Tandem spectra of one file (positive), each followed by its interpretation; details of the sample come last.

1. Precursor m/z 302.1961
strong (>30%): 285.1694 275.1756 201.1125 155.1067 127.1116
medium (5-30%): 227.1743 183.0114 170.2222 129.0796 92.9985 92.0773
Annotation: Formula candidates: C15H28NO5+, score 0.79. Assuming C15H28NO5+: fragment formulas: 285.1694 C15H25O5+, 201.1125 C10H17O4+, 155.1067 C9H15O2+, 127.1116 C8H15O+. Losses from the precursor: NH3 to 285.1694. RT = 6.8 min

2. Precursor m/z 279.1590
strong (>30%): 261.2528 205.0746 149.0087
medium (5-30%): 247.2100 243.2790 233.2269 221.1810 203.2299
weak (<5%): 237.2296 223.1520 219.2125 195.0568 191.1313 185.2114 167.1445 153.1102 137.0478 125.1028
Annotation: Composition C16H23O4+; not identified further. This scan alone may not settle the call. Much of the strong signal is not assigned to this ion. RT = 6.7 min

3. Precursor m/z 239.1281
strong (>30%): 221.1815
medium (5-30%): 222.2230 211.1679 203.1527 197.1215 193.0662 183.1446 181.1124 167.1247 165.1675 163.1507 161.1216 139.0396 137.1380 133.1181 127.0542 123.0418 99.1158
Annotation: Ion formula probably C13H19O4+. This scan alone may not settle the call. Much of the strong signal is not assigned to this ion. RT = 6.5 min

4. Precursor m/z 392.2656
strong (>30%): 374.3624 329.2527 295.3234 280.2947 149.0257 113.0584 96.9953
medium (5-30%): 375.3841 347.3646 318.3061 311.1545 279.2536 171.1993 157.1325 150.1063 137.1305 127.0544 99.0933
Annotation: Small ions: 127.0544 C10H7+. RT = 5.0 min

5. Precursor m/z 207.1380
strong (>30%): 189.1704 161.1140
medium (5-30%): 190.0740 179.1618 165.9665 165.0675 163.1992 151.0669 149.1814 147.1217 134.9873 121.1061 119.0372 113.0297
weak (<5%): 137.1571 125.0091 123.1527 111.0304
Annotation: Composition C13H19O2+; not identified further. This scan alone may not settle the call. Much of the strong signal is not assigned to this ion. RT = 5.3 min

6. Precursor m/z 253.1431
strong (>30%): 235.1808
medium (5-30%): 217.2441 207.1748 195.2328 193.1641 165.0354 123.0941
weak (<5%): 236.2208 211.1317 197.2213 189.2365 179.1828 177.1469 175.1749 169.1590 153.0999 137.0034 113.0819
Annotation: Composition C14H21O4+; not identified further. This scan alone may not settle the call. Much of the strong signal is not assigned to this ion. RT = 5.3 min

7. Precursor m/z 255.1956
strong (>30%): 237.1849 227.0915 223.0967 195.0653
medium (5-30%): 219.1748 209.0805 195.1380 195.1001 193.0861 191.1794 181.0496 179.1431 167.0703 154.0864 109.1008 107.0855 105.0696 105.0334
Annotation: Likely formula C15H26O3 ([M+H]+, ion C15H27O3+). Much of the strong signal is not assigned to this ion. RT = 6.9 min

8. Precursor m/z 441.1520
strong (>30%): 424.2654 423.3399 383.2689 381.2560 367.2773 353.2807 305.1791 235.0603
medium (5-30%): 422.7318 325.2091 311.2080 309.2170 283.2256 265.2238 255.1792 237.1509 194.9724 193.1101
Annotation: Ion formula probably C22H26NaO8+. This scan alone may not settle the call. Much of the strong signal is not assigned to this ion. RT = 5.6 min

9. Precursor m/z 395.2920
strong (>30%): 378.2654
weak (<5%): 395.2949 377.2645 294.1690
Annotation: Formula candidates: C22H39N2O4+, score 0.82. The first would be C22H38N2O4 as [M+H]+. Losses from the precursor: NH3 to 378.2654. RT = 7.4 min

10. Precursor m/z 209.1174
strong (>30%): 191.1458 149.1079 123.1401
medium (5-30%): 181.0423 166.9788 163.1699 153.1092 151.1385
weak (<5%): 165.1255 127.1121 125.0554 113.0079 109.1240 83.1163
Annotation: Composition C12H17O3+; not identified further. This scan alone may not settle the call. Much of the strong signal is not assigned to this ion. RT = 5.6 min

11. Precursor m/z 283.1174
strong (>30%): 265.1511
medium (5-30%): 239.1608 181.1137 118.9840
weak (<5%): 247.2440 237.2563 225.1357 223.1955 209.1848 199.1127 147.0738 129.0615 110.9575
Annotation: Ion formula probably C14H19O6+. This scan alone may not settle the call. Much of the strong signal is not assigned to this ion. RT = 5.9 min

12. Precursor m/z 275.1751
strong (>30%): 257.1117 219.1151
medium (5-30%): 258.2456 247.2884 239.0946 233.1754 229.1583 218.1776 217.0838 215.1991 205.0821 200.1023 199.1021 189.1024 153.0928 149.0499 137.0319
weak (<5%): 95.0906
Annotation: Ion formula probably C16H23N2O2+. This scan alone may not settle the call. Much of the strong signal is not assigned to this ion. RT = 7.3 min

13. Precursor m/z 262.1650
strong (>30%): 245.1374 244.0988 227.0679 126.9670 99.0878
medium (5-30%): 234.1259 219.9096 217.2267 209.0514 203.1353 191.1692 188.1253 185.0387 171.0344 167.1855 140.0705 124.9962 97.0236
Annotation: Losses from the precursor: NH3 to 245.1374. RT = 4.7 min

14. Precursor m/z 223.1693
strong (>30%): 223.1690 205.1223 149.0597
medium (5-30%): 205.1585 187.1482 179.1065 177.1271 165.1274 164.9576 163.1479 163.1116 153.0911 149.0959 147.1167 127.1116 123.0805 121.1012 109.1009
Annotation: Likely formula C14H22O2 ([M+H]+, ion C14H23O2+). RT = 5.9 min.
Peak assignments: 109.1009 C8H13+; 121.1012 C9H13+; 123.0805 C8H11O+; 127.1116 C8H15O+ loss of C6H8O; 147.1167 C11H15+ loss of C3H8O2; 149.0959 C10H13O+ loss of C4H10O; 153.0911 C9H13O2+ loss of C5H10; 163.1116 C11H15O+ loss of C3H8O; 163.1479 C12H19+ loss of C2H4O2; 165.1274 C11H17O+ loss of C3H6O; 177.1271 C12H17O+ loss of C2H6O; 179.1065 C11H15O2+ loss of C3H8; 187.1482 C14H19+ loss of 2 H2O; 205.1585 C14H21O+ loss of H2O; 223.1690 C14H23O2+ (precursor)

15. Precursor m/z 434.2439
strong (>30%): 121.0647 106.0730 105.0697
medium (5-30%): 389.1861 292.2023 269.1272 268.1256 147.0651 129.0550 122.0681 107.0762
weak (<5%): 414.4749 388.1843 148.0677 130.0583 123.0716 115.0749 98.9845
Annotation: Formula candidates: C26H32N3O3+, score 0.58. The first would be C26H31N3O3 as [M+H]+. Assuming C26H32N3O3+: assigned ions: 389.1861 C24H25N2O3+, 292.2023 C16H26N3O2+, 269.1272 C16H17N2O2+, 129.0550 C6H9O3+, 121.0647 C8H9O+, 105.0697 C8H9+. Losses from the precursor: C2H7N to 389.1861. RT = 6.8 min

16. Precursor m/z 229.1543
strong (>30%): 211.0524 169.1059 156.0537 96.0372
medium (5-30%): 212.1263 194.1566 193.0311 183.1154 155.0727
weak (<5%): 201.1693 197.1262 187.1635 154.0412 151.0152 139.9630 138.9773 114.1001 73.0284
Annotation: Composition C11H21N2O3+; not identified further. This scan alone may not settle the call. Much of the strong signal is not assigned to this ion. RT = 4.9 min

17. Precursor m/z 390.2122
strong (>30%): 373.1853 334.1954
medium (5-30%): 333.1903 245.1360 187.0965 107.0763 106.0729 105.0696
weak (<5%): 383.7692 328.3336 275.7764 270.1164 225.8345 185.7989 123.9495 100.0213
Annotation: Ion formula probably C18H32NO8+. This ion alone may not settle the call. RT = 6.5 min.
Peak assignments: 105.0696 C8H9+; 187.0965 C9H15O4+; 333.1903 C16H29O7+ loss of C2H3NO; 373.1853 C18H29O8+ loss of NH3

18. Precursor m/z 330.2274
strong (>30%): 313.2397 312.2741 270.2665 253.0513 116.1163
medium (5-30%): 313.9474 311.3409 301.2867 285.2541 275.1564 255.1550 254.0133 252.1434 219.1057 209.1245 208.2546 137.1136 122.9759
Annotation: Ion formula probably C17H32NO5+. Much of the strong signal is not assigned to this ion. RT = 7.4 min

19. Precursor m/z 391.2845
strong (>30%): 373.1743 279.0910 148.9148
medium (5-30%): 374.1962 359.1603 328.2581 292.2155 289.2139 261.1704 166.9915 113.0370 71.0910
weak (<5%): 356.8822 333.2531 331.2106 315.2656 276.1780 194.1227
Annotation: Ion formula probably C24H39O4+. This scan alone may not settle the call. Much of the strong signal is not assigned to this ion. RT = 5.0 min

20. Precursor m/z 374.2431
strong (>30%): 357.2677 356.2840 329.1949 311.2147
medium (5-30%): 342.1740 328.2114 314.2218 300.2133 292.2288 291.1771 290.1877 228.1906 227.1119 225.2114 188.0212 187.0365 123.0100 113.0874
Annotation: Ion formula probably C21H32N3O3+. This scan alone may not settle the call. RT = 6.2 min

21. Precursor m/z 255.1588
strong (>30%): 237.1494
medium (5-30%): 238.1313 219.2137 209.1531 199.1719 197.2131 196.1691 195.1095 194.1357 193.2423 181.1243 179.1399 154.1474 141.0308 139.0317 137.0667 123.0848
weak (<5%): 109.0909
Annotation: Ion formula probably C14H23O4+. RT = 5.8 min.
Peak assignments: 209.1531 C13H21O2+ loss of CH2O2; 237.1494 C14H21O3+ loss of H2O

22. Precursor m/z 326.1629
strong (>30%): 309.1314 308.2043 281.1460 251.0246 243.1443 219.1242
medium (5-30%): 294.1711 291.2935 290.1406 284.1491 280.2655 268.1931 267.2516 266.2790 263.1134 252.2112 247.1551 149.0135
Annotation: Not annotated. RT = 6.3 min

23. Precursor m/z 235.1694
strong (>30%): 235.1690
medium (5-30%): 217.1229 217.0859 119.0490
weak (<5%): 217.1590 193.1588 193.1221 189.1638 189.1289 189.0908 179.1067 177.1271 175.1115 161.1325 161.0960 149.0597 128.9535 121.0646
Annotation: Composition C15H23O2+; not identified further. RT = 5.8 min

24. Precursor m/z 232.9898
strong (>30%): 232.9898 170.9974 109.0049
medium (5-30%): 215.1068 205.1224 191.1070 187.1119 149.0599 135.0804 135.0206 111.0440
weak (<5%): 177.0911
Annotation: Ion formula probably C6H12Cl2O3P+. RT = 5.2 min

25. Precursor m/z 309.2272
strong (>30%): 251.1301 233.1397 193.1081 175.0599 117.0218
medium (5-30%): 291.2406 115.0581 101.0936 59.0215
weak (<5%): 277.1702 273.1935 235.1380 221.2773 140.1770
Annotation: Composition C15H33O6+; not identified further. This scan alone may not settle the call. Much of the strong signal is not assigned to this ion. RT = 4.7 min

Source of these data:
Organism or sample type: Homo sapiens
MS platform: LTQ Orbitrap Velos
Preparation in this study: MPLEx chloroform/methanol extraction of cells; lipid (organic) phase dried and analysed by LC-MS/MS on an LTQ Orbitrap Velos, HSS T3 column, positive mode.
Time: 36 h
Treatment: mock infection (no virus)
Material: primary lung fibroblasts
Method: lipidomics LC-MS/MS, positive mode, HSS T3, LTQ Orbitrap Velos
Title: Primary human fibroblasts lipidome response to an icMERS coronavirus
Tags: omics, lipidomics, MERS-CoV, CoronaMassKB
